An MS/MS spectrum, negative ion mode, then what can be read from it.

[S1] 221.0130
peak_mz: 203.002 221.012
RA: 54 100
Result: Ion C7H9O6S-, likely [M-H]- of C7H10O6S; structure open. Energy setting: 10.
Peak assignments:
  203.002 = C7H7O5S- (H2O lost)
  221.012 = C7H9O6S- precursor

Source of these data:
Organism listed for the study: Homo sapiens
Project: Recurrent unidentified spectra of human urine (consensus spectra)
